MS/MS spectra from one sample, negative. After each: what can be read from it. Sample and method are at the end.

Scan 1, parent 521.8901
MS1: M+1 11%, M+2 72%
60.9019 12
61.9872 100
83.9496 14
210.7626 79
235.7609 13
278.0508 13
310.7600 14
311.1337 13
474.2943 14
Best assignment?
Reads as inorganic or metal-containing ion. Retention time: 2.6 min. Energy setting: 30.

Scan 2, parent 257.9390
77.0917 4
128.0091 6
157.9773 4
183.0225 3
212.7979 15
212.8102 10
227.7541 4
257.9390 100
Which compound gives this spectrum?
Reads as inorganic or metal-containing ion. Retention time: 2.7 min. Energy setting: 30.

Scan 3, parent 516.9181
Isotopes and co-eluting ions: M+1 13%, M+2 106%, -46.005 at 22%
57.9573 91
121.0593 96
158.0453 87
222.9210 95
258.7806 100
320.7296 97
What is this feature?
Reads as inorganic or metal-containing ion. Retention time: 2.7 min. Energy setting: 30.

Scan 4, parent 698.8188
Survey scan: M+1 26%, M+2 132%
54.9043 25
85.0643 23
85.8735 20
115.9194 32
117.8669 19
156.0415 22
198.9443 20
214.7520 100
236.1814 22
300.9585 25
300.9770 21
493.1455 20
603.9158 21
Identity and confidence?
Reads as inorganic or metal-containing ion. Retention time: 2.7 min. Energy setting: 30.

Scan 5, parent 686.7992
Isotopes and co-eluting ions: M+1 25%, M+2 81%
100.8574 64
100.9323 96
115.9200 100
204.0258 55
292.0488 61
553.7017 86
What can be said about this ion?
Reads as inorganic or metal-containing ion. Retention time: 2.7 min. Energy setting: 30.

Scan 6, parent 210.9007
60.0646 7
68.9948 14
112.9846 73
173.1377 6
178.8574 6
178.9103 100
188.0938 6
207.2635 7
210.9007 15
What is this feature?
Reads as inorganic or metal-containing ion. The spectrum may be mixed. Retention time: 2.7 min. Energy setting: 30.

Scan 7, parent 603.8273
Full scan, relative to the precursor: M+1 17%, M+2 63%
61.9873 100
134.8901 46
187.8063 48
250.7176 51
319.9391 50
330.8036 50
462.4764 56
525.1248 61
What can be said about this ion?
Reads as inorganic or metal-containing ion. Retention time: 2.7 min. Energy setting: 30.

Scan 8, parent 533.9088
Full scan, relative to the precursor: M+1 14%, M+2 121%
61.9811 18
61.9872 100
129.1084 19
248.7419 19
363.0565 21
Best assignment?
Reads as inorganic or metal-containing ion. Retention time: 2.7 min. Energy setting: 30.

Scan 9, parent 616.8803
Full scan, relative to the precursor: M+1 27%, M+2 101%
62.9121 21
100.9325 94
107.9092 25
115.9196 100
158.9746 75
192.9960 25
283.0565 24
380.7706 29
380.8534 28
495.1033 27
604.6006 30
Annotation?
Reads as inorganic or metal-containing ion. Retention time: 2.8 min. Energy setting: 30.

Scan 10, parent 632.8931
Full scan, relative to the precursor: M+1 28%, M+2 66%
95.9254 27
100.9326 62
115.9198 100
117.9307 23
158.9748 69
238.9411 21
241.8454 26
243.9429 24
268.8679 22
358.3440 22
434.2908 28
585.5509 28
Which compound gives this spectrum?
Reads as inorganic or metal-containing ion. Retention time: 2.8 min. Energy setting: 30.

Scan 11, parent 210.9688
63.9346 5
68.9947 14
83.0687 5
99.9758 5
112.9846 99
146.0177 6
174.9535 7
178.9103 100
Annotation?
Reads as inorganic or metal-containing ion. The spectrum may be mixed. Retention time: 2.8 min. Energy setting: 30.

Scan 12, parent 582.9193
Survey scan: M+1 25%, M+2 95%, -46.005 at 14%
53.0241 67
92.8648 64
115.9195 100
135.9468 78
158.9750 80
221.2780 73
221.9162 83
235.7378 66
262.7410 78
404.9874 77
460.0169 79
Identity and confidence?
Reads as inorganic or metal-containing ion. Retention time: 2.8 min. Energy setting: 30.

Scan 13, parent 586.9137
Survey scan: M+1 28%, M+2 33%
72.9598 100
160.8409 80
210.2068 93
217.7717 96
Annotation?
Reads as inorganic or metal-containing ion. Retention time: 2.8 min. Energy setting: 30.

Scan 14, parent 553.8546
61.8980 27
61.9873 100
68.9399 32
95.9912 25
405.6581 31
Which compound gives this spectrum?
Reads as inorganic or metal-containing ion. Retention time: 2.8 min. Energy setting: 30.

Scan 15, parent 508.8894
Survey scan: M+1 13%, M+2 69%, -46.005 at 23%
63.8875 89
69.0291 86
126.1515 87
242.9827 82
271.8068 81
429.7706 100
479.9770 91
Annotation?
Reads as inorganic or metal-containing ion. Retention time: 2.8 min. Energy setting: 30.

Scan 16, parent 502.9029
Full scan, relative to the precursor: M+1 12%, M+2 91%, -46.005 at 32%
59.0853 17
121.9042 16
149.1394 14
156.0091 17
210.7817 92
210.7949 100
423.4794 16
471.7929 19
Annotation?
Reads as inorganic or metal-containing ion. Retention time: 2.8 min. Energy setting: 30.

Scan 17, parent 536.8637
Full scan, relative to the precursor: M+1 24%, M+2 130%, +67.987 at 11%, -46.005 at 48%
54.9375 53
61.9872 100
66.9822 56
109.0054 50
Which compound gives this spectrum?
Reads as inorganic or metal-containing ion. Retention time: 2.8 min. Energy setting: 30.

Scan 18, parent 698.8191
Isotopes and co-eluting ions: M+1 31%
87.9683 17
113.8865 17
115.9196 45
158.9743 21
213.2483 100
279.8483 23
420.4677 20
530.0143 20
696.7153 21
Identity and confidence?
Reads as inorganic or metal-containing ion. Retention time: 2.9 min. Energy setting: 30.

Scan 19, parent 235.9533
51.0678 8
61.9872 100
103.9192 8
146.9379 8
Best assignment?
Reads as inorganic or metal-containing ion. The spectrum may be mixed. Retention time: 2.9 min. Energy setting: 30.

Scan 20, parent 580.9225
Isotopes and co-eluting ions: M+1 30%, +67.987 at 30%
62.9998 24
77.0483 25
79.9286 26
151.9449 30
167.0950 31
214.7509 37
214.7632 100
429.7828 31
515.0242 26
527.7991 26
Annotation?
Reads as inorganic or metal-containing ion. Retention time: 2.9 min. Energy setting: 30.

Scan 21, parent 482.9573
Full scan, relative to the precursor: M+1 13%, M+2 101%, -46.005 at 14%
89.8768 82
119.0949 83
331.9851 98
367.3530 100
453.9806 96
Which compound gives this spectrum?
Reads as inorganic or metal-containing ion. Retention time: 2.9 min. Energy setting: 30.

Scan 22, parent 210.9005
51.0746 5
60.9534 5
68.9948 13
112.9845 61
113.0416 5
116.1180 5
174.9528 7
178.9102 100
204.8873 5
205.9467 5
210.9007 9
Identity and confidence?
Reads as inorganic or metal-containing ion. The spectrum may be mixed. Retention time: 2.9 min. Energy setting: 30.

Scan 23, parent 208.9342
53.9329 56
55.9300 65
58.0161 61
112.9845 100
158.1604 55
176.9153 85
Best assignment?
Reads as inorganic or metal-containing ion. Retention time: 2.9 min. Energy setting: 30.

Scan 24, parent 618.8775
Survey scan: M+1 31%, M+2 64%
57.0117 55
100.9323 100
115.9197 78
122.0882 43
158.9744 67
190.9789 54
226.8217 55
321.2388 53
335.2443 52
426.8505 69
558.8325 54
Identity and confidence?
Reads as inorganic or metal-containing ion. Retention time: 2.9 min. Energy setting: 30.

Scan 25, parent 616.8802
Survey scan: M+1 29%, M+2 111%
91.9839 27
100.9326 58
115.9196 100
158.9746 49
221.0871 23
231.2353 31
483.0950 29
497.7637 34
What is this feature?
Reads as inorganic or metal-containing ion. Retention time: 2.9 min. Energy setting: 30.

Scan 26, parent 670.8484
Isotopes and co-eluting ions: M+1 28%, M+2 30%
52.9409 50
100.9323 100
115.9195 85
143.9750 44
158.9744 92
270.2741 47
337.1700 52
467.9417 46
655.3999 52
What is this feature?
Reads as inorganic or metal-containing ion. Retention time: 2.9 min. Energy setting: 30.

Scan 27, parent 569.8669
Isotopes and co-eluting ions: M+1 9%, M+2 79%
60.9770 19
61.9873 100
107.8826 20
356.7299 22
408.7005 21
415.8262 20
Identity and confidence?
Reads as inorganic or metal-containing ion. Retention time: 2.9 min. Energy setting: 30.

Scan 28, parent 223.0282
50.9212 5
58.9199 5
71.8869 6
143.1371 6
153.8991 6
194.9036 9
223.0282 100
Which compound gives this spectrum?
Reads as inorganic or metal-containing ion. Retention time: 2.9 min. Energy setting: 30.

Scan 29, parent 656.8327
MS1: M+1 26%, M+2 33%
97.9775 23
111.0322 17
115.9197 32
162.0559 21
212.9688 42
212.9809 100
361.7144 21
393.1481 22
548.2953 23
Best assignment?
Reads as inorganic or metal-containing ion. Retention time: 3.0 min. Energy setting: 30.

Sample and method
Acquired on: Thermo Q Exactive HF-X Orbitrap
Sample metadata: method: reversed phase C30, polarity switching; run type: pooled QC; sec fraction: QC Pool; chromatography: Reversed phase; Thermo Accucore C30 (150 x 2.1 mm, 2.6 µm); material: Blood (plasma); sample source: Plasma VLDL Fraction
Title: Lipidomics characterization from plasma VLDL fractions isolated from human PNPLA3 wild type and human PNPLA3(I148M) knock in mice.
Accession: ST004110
